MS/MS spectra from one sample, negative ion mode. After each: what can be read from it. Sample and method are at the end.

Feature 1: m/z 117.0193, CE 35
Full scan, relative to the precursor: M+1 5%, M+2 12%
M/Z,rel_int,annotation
55.0186,24,
59.0135,270,C2H3O2- (C2H2O2 lost)
71.0500,25,
73.0292,999,C3H5O2- (CO2 lost)
75.0084,181,C2H3O3- (C2H2O lost)
99.0085,66,C4H3O3- (H2O lost)
99.9255,700,
117.0190,216,precursor
Assignment: Tentatively Succinic acid, O=C(O)CCC(=O)O (C4H6O4, [M-H]-). Observed at 338 s.
Candidates for C4H6O4 [M-H]-, with the chance of each: 0.63 Succinic acid, O=C(O)CCC(=O)O | 0.37 other

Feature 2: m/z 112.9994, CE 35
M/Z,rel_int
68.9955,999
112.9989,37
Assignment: Composition C3HN2O3-; not identified further. Some main peaks are unassigned, so the spectrum may be mixed. The spectrum may be mixed. Observed at 342 s.

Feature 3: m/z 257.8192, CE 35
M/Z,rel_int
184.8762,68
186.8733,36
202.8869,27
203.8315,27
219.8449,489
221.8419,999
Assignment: Likely inorganic or metal-containing ion. Observed at 341 s.

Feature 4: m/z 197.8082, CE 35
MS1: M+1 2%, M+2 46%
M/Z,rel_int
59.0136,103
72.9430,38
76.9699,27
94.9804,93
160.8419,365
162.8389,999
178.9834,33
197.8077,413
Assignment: Likely inorganic or metal-containing ion. Observed at 337 s.

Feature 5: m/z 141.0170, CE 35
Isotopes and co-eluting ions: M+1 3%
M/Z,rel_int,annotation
59.0136,999,C2H3O2- (C2H3NaO2 lost)
Assignment: Likely formula C4H8O4 ([M+Na-2H]-, ion C4H6NaO4-). Another ion of the same compound would help confirm this. Observed at 342 s.

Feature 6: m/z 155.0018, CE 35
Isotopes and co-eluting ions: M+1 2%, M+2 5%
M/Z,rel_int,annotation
59.0136,999,C2H3O2- (CH4O3S lost)
Assignment: Best ion formula, uncertain: C3H7O5S-. The call may need more than this one scan. Observed at 339 s.
Candidates for C3H8O5S [M-H]-, with the chance of each: 0.45 LLQ, O=S(=O)(O)CC(O)CO | 0.03 2,2-dihydroxypropane-1-sulfonic acid, CC(O)(O)CS(=O)(=O)O | 0.52 other

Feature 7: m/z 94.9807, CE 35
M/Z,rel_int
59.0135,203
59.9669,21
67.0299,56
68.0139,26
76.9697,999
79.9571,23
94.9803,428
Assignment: Likely inorganic or metal-containing ion. The spectrum may be mixed. Observed at 335 s.

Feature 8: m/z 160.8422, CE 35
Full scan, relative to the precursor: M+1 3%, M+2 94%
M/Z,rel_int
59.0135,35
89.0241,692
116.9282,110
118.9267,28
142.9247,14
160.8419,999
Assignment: Unknown. Observed at 336 s.

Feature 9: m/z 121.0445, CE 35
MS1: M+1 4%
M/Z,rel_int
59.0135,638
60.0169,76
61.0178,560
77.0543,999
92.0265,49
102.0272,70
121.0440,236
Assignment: Precursor loses CO2 to 77.0543. Observed at 342 s.

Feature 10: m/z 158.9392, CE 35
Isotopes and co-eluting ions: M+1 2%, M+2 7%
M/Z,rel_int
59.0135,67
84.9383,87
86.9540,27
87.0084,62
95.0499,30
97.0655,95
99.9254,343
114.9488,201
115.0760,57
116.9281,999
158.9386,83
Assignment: Likely inorganic or metal-containing ion. Observed at 339 s.

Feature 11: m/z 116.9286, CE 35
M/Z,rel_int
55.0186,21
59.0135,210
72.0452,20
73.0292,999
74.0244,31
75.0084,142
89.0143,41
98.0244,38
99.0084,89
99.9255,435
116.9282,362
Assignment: Likely inorganic or metal-containing ion. This scan alone may not settle the call. The spectrum may be mixed. Observed at 336 s.

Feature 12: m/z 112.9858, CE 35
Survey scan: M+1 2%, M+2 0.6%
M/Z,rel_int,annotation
68.9954,999,CF3- (CO2 lost)
112.9852,33,precursor
Assignment: Likely Trifluoroacetic acid, O=C(O)C(F)(F)F (C2HF3O2, [M-H]-). This scan alone may not settle the call. Observed at 339 s.
Candidates for C2HF3O2 [M-H]-, with the chance of each: 0.77 Trifluoroacetic acid, O=C(O)C(F)(F)F | 0.23 other

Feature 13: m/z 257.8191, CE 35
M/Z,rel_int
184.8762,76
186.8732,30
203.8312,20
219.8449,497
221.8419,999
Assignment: Likely inorganic or metal-containing ion. Observed at 336 s.

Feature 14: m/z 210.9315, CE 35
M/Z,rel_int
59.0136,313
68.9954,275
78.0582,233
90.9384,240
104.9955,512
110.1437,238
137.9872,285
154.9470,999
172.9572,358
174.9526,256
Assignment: Likely inorganic or metal-containing ion. This scan alone may not settle the call. Observed at 340 s.

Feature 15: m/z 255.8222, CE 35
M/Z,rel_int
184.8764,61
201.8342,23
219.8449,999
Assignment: Likely inorganic or metal-containing ion. Observed at 336 s.

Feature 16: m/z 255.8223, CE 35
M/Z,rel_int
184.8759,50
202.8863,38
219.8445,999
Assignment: Likely inorganic or metal-containing ion. Observed at 341 s.

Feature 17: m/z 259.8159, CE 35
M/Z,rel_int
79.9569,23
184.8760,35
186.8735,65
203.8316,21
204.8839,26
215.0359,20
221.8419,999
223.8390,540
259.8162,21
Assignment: Likely inorganic or metal-containing ion. Observed at 341 s.

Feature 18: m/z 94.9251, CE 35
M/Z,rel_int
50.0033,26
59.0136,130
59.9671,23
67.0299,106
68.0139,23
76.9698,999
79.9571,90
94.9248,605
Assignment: Likely inorganic or metal-containing ion. Observed at 341 s.

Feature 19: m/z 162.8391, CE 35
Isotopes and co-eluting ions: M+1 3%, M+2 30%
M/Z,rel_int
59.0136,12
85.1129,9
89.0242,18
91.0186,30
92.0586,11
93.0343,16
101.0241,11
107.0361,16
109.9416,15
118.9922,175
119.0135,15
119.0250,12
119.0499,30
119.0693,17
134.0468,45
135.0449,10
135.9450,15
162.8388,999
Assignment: Unassigned. Observed at 337 s.

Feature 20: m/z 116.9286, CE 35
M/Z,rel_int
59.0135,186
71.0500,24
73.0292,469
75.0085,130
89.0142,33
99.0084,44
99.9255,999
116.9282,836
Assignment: Likely inorganic or metal-containing ion. This scan alone may not settle the call. The spectrum may be mixed. Observed at 341 s.

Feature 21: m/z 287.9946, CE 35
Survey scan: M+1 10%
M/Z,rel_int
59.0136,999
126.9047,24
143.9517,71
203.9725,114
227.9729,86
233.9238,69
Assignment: Formula candidates: C8H8N3O5P2- (score 0.78, explains 77%). The first would be C8H9N3O5P2 as [M-H]-. Assuming C8H8N3O5P2-: peaks explained: 227.9729 C6H4N3O3P2-, 203.9725 C4H4N3O3P2-, 59.0136 C2H3O2-. Observed at 342 s.

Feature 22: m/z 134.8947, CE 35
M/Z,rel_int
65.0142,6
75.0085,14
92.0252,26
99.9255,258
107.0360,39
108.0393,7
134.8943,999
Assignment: Unknown. Observed at 337 s.

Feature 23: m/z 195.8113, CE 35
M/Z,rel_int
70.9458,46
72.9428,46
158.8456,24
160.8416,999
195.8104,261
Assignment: Likely inorganic or metal-containing ion. Observed at 338 s.

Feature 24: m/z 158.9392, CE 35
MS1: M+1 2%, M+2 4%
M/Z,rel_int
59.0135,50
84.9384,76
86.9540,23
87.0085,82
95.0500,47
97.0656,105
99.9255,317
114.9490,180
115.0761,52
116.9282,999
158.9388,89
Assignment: Likely inorganic or metal-containing ion. Observed at 334 s.

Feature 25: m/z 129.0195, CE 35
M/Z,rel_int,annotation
57.0342,328,C3H5O- (C2O3 lost)
59.0135,265,C2H3O2- (C3H2O2 lost)
79.9890,39,
81.0343,81,
83.0499,216,
83.0526,56,
84.9429,98,
85.0292,999,C4H5O2- (CO2 lost)
85.0655,163,
101.0241,384,C4H5O3- (CO lost)
111.0449,141,
123.9598,51,
129.0189,454,precursor
Assignment: Tentatively Acetylpyruvic acid, CC(=O)CC(=O)C(=O)O (C5H6O4, [M-H]-). The spectrum may be mixed. Observed at 340 s.
Candidates for C5H6O4 [M-H]-, with the chance of each: 0.52 Acetylpyruvic acid, CC(=O)CC(=O)C(=O)O | 0.06 2,5-dioxopentanoic acid, O=CCCC(=O)C(=O)O | 0.04 2-methyl-3,4-dioxobutanoic acid, CC(C(=O)O)C(=O)C=O | 0.38 other

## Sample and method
Organism: Homo sapiens
Acquired on: Thermo Orbitrap Fusion Lumos Tribrid
This injection: clinical group: leukemia; material: pre-infusion CD19 CAR-T cells; method: HILIC negative mode; sample source: CAR-T cells; outcome: Short term responders
Dataset: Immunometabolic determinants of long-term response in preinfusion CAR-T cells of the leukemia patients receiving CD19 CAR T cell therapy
